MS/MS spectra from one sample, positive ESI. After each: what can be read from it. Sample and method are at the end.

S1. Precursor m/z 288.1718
183.0916=999 C12H11N2+
156.0814=886 C11H10N+
168.0788=292
184.0953=269
157.0862=264
130.0640=255 C9H8N+
129.0705=188 C10H9+
186.1103=148
169.0808=138
127.0549=102 C10H7+
229.0990=101
144.0864=95
183.0669=80
115.0543=79 C9H7+
96.0450=75 C5H6NO+
129.0325=72 C9H5O+
160.1119=67 C11H14N+
132.0705=65
Result: Best ion formula, uncertain: C16H22N3O2+. This scan alone may not settle the call. (p = 0.57). Observed at 122 s.

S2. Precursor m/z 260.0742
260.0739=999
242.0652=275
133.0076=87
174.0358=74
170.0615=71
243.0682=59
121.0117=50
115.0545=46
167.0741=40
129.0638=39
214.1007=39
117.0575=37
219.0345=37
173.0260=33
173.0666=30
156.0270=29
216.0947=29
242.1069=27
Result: The ion is C14H14NO2S+. This scan alone may not settle the call. Observed at 102 s.

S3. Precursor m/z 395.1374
204.0431=999
395.1383=822 C17H23N4O5S+ (precursor)
224.0909=474 C11H14NO4+
124.0854=453
186.0341=328
99.0431=324 C5H7O2+
120.0781=307
272.0591=241 C11H14NO5S+
148.0769=205
162.0914=197 C10H12NO+
190.0854=188 C11H12NO2+
117.0558=188
157.0180=180 C4H5N4OS+
129.1008=179
84.0825=177
206.0431=175 C8H6N4O3+•
184.0965=169 C9H14NO3+
214.1078=168 C10H16NO4+
Result: Ion C17H23N4O5S+, likely [M+H]+ of C17H22N4O5S; structure open. This scan alone may not settle the call. (p = 0.88). Observed at 164 s.
Chance of each structure for C17H22N4O5S [M+H]+: Cc1cc(C)nc(NS(=O)(=O)c2ccc(NC3CC(O)C(CO)O3)cc2)n1 (in silico): 14%; none of these: 86%

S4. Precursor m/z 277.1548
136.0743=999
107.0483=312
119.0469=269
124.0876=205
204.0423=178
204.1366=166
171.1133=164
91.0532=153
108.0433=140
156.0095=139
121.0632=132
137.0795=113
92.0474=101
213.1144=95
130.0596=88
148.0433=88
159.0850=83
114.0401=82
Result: The ion is C15H21N2O3+. This scan alone may not settle the call. Observed at 157 s.

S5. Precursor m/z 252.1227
136.0753=999 C8H10NO+
119.0490=450 C8H7O+
137.1062=389
123.0438=365 C7H7O2+
91.0532=202 C7H7+
238.1414=195
165.0586=191
137.0777=140
147.0445=126 C9H7O2+
120.0814=100 C8H10N+
147.0920=98
95.0510=90
145.0734=90
208.1155=87
205.0936=80
207.0605=80
148.0980=79
161.1054=78
Result: [M+H]+ of C13H17NO4; a weak lead is Tyr-C4:0, CCCC(=O)NC(Cc1ccc(O)cc1)C(=O)O or something close to it. (p = 0.64). Observed at 166 s.
Chance of each structure for C13H17NO4 [M+H]+: Tyr-C4:0, CCCC(=O)NC(Cc1ccc(O)cc1)C(=O)O: 45%; CC(C)C(=O)NC(Cc1ccc(O)cc1)C(=O)O: 13%; CCOC(=O)C(Cc1ccc(O)cc1)NC(C)=O: 7%; methyl 3-(4-hydroxyphenyl)-2-(propanoylamino)propanoate, CCC(=O)NC(Cc1ccc(O)cc1)C(=O)OC: 4%; none of these: 31%

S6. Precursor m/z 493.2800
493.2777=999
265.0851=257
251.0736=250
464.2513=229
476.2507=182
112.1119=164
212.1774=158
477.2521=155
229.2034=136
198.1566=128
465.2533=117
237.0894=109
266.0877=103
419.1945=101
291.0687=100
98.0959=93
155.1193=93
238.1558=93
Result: Best ion formula, uncertain: C28H37N4O4+. The call may need more than this one scan. Observed at 87 s.

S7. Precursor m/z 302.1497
159.0912=999 C10H11N2+
132.0778=322
144.0779=265
130.0656=242 C9H8N+
115.0553=233
170.0585=177
114.0529=160
160.0925=154
125.0696=128
118.0604=114 C3H8N3O2+
117.0659=113 C4H9N2O2+
91.0541=93 C7H7+
133.0794=86
194.0865=85
174.0969=80
234.1183=77
158.0589=70 C10H8NO+
184.0765=69
Result: Ion C16H20N3O3+, likely [M+H]+ of C16H19N3O3; structure open. (p = 0.80). Observed at 165 s.
Chance of each structure for C16H19N3O3 [M+H]+: trp-pro, NC(Cc1c[nH]c2ccccc12)C(=O)N1CCCC1C(=O)O: 45%; prolyltryptophan, O=C(O)C(Cc1c[nH]c2ccccc12)NC(=O)C1CCCN1: 6%; NC(Cc1cc2ccccc2[nH]1)C(=O)N1CCCC1C(=O)O: 4%; none of these: 45%

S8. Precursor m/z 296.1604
191.1179=999 C11H15N2O+
167.1181=233 C9H15N2O+
149.1069=171 C9H13N2+
212.1390=162 C10H18N3O2+
162.0567=124
120.0824=120
134.0986=114
132.0787=109
204.1062=107
240.9765=95
135.0891=93
217.0940=93
107.0503=93
192.1231=89
117.0578=83
163.1230=82 C10H15N2+
122.0584=79
216.1385=77
Result: Best ion formula, uncertain: C14H22N3O4+. (p = 0.55). Observed at 90 s.

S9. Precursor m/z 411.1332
204.0418=999
411.1312=498 C17H23N4O6S+ (precursor)
288.0526=307 C11H14NO6S+
108.0430=293 C4H4N4+•
156.0105=261 C6H6NO2S+
186.0341=149
230.1022=139 C10H16NO5+
124.0875=135 C6H10N3+
269.0999=126 C11H15N3O5+•
212.1027=110 C9H14N3O3+
344.1530=110
225.1019=109
240.0855=108 C11H14NO5+
126.0504=104
131.0562=102
224.0897=99
188.1139=93
218.0438=92
Result: Ion C17H23N4O6S+, likely [M+H]+ of C17H22N4O6S; structure open. This scan alone may not settle the call. (p = 0.84). Observed at 91 s.
Chance of each structure for C17H22N4O6S [M+H]+: Cc1cc(C)nc(NS(=O)(=O)c2ccc(NC3OCC(O)C(O)C3O)cc2)n1 (in silico): 13%; Cc1cc(C)nc(NS(=O)(=O)c2ccc(NC3OC(CO)C(O)C3O)cc2)n1 (in silico): 3%; none of these: 84%

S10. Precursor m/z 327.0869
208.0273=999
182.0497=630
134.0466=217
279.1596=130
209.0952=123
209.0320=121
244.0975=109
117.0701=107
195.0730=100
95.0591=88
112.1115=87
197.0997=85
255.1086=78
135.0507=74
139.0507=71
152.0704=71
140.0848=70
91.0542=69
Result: Best ion formula, uncertain: C11H15N6O4S+. Observed at 166 s.

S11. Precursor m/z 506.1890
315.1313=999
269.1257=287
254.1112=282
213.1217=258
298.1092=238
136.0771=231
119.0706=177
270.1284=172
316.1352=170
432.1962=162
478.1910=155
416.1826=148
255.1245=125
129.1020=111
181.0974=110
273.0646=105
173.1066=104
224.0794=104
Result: Fragments with one fitting formula: 173.1066 C11H13N2+, 129.1020 C6H13N2O+, 119.0706 C5H11O3+. Observed at 163 s.

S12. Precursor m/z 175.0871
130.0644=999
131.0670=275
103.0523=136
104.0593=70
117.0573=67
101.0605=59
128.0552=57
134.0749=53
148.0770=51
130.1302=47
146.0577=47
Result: Neutral losses: CH3NO to 130.0644. Fragments with one fitting formula: 130.0644 C9H8N+. Often a marker: 130.0644 (indole methylene); isomers are possible. Formula candidates: C10H11N2O+, score 0.57. If right, neutral C10H10N2O, [M+H]+. Observed at 140 s.

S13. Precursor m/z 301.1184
301.1187=999 C16H17N2O4+ (precursor)
255.1134=244 C15H15N2O2+
140.0784=49
273.1219=46 C15H17N2O3+
257.1318=36
201.0717=35
256.1190=35
260.0788=32 C13H12N2O4+•
259.0701=27 C13H11N2O4+
170.0949=26
207.1121=25
82.0615=24
200.1211=22
213.0599=22
208.0426=22
195.0192=20
129.0998=20
112.1092=19
Result: Best ion formula, uncertain: C16H17N2O4+. (p = 0.79). Observed at 78 s.

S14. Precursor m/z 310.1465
146.0268=999 C5H8NO2S+
310.1472=708 C16H24NO3S+ (precursor)
100.0224=446
105.0001=274 C3H5O2S+
292.1355=100 C16H22NO2S+
239.0632=87
155.0312=84
204.0490=84
182.1371=78
102.0326=76
81.0716=74
226.0477=74
268.2109=74
147.0280=73
130.0670=67
189.1397=67
246.1265=65
174.1314=64 C9H20NS+
Result: Best ion formula, uncertain: C16H24NO3S+. (p = 0.55). Observed at 127 s.

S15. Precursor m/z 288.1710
183.0907=999 C12H11N2+
156.0804=949 C11H10N+
229.0970=366 C13H13N2O2+
168.0812=239 C12H10N+
170.0933=223
169.0753=191 C11H9N2+
230.0944=128
196.1122=113 C14H14N+
158.0948=110
196.0751=107 C13H10NO+
167.0760=106
129.0996=95
185.0874=94
182.0901=93
129.0643=87
192.0756=86 C9H10N3O2+
109.0468=85
216.1004=84
Result: Best ion formula, uncertain: C16H22N3O2+. (p = 0.66). Observed at 158 s.
Chance of each structure for C16H21N3O2 [M+H]+: Zolmitriptan, CN(C)CCc1c[nH]c2ccc(CC3COC(=O)N3)cc12: 26%; none of these: 74%

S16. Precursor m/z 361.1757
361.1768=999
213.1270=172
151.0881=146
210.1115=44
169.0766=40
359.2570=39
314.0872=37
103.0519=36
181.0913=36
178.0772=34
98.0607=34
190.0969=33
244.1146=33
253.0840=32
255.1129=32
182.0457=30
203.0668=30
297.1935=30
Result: No confident match or formula. Observed at 138 s.

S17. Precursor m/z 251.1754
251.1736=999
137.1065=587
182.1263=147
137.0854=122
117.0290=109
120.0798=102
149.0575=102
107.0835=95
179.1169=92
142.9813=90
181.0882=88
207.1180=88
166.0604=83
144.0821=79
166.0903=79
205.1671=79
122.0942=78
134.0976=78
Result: Best ion formula, uncertain: C14H23N2O2+. Observed at 174 s.

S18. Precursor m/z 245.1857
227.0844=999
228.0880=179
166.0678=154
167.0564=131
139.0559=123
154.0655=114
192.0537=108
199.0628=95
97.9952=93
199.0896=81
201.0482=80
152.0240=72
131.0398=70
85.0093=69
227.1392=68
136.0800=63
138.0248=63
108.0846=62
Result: The ion is C12H25N2O3+. This scan alone may not settle the call. Some main peaks are unassigned, so the spectrum may be mixed. Observed at 148 s.

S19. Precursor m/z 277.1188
120.0805=999 C8H10N+
121.0834=209
147.0399=154 C4H7N2O4+
130.0644=126 C9H8N+
103.0511=123
256.0560=112
120.1390=96
147.0730=93
132.0802=84 C9H10N+
201.0964=80
230.0967=80
105.0697=75 C8H9+
231.1144=72
117.0710=70
122.0727=70
161.1047=70
182.1322=70
250.0533=70
Result: Ion C14H17N2O4+, likely [M+H]+ of C14H16N2O4; structure open. Class: Carboxylic acids and derivatives. This scan alone may not settle the call. (p = 0.82). Observed at 127 s.

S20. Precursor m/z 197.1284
134.0960=999 C9H12N+
119.0718=235 C8H9N+•
135.1003=127
118.0683=106
106.0626=89
132.0785=85
122.0280=77
94.0402=70
131.9720=61
138.0774=61
107.0880=60
176.9724=59
122.0041=58
82.0653=57 C5H8N+
152.1115=51
177.0153=51
107.0475=50
125.0152=48
Result: Ion C10H17N2O2+, likely [M+H]+ of C10H16N2O2; structure open. This scan alone may not settle the call. (p = 0.80). Observed at 78 s.

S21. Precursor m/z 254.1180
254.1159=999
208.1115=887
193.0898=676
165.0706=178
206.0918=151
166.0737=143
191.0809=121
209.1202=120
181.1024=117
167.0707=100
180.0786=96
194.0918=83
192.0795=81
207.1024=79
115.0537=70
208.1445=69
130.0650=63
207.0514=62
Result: Best ion formula, uncertain: C16H16NO2+. This scan alone may not settle the call. Observed at 107 s.

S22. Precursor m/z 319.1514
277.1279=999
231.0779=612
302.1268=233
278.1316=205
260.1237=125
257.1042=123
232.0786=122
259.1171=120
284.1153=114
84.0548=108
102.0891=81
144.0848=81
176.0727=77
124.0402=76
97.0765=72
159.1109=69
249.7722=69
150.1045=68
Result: Best ion formula, uncertain: C14H19N6O3+. This scan alone may not settle the call. Observed at 122 s.

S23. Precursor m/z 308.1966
176.0704=999 C10H10NO2+
146.0272=416
117.0574=265 C8H7N+•
132.0804=244 C9H10N+
130.0643=229 C9H8N+
150.0519=185
290.1886=106
158.0584=97
146.0983=96
159.0617=89
104.9988=87
85.0857=77
182.0837=77
271.1350=77
146.0701=75 C8H8N3+
107.0594=73 C6H7N2+
177.0889=73
109.0626=71
Result: Ion C16H26N3O3+, likely [M+H]+ of C16H25N3O3; structure open. (p = 0.88). Observed at 133 s.

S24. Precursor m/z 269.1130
134.0952=999 C9H12N+
178.0877=604
205.0986=352
135.1007=168
160.0754=137 C10H10NO+
119.0723=100 C8H9N+•
267.1683=100
153.1015=90 C8H13N2O+
120.0885=86
155.0842=79
132.0768=79
233.0900=75
117.0687=74 C9H9+
178.0598=74
206.1003=74
122.0627=72
150.0554=70 C8H8NO2+
167.0742=70
Result: The ion is C12H17N2O5+. This scan alone may not settle the call. (p = 0.94). Observed at 99 s.

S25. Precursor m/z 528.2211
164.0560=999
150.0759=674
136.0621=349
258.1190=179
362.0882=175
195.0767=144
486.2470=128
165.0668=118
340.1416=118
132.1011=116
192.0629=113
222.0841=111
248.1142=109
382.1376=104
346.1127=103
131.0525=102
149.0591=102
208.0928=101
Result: Fragments with one fitting formula: 150.0759 C5H12NO4+. Observed at 164 s.

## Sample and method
Species: Mus musculus
Mass spectrometer: impact
Sample: material: caecum tissue; health: healthy; extract: methanol-water (1:1); method: C18 RP-UHPLC, Bruker Maxis Impact, positive ESI
Title: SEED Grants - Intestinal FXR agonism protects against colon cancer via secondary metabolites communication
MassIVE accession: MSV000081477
